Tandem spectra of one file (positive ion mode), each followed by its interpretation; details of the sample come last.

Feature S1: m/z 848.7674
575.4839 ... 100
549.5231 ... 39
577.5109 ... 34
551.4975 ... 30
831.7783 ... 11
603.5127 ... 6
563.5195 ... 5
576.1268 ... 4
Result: Ion formula probably C53H102NO6+. Much of the strong signal is not assigned to this ion. Elutes at 1682 s.

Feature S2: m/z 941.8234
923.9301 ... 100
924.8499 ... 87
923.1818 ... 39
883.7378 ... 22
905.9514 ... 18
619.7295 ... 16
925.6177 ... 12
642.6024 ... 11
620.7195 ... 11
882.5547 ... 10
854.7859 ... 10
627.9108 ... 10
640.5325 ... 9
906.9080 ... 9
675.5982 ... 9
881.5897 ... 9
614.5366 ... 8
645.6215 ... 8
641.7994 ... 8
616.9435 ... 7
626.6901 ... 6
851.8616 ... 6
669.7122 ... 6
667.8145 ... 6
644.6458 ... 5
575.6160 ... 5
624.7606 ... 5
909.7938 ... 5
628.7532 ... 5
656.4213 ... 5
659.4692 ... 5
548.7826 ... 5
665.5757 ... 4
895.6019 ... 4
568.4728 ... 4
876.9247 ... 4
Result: Ion formula probably C59H109N2O6+. Another ion of the same compound would help confirm this. Elutes at 1678 s.

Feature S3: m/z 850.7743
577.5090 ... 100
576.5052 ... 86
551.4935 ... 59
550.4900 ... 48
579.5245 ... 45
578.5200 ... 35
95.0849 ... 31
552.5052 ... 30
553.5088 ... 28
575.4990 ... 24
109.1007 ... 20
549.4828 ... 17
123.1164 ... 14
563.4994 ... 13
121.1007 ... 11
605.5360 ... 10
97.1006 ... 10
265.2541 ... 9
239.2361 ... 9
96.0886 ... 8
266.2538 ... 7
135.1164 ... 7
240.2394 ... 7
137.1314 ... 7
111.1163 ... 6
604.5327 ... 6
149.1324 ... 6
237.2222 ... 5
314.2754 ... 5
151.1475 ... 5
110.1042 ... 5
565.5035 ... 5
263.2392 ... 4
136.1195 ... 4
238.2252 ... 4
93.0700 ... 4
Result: Composition C53H102NO6+; not identified further. What was isolated is the M+2 isotope of that ion. Elutes at 1680 s.

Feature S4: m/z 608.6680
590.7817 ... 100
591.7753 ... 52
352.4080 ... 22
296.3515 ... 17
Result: Reads as inorganic or metal-containing ion. This scan alone may not settle the call. (p = 0.78). Elutes at 1678 s.

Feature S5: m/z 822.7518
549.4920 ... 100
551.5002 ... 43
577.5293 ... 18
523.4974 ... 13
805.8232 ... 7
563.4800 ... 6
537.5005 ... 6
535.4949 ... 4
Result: Composition C51H100NO6+; not identified further. This scan alone may not settle the call. Elutes at 1680 s.

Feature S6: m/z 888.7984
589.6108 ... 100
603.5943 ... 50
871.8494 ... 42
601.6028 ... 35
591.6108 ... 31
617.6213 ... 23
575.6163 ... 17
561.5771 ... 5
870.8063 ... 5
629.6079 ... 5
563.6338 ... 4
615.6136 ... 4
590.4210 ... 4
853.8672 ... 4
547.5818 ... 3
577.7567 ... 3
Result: Ion formula probably C56H106NO6+. Elutes at 1686 s.

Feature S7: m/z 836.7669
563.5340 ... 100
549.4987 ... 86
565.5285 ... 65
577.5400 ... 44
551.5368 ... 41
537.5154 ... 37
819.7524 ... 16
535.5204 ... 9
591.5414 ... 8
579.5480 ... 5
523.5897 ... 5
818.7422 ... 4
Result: Ion formula probably C52H102NO6+. Elutes at 1682 s.

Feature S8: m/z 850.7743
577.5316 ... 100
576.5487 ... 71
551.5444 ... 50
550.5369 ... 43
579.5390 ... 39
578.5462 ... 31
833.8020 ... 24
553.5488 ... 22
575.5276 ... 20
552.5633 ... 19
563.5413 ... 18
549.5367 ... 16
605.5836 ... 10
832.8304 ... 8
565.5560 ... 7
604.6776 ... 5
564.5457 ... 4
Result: Ion formula probably C53H102NO6+. What was isolated is the M+2 isotope of that ion. Elutes at 1680 s.

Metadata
Source given for the study: soil microbial community
Mass spectrometer: LTQ Orbitrap Velos Pro
Study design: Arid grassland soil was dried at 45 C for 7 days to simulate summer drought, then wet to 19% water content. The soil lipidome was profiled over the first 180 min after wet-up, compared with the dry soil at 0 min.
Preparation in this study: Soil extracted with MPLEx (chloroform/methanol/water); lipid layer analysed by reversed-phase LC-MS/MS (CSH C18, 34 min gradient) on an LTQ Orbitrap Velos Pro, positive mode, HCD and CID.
Sample metadata: time: 90 min after wet-up; treatment: rewetting with water to 19% gravimetric water; material: arid grassland soil; method: LC-MS/MS positive mode, reversed-phase lipidomics
Study: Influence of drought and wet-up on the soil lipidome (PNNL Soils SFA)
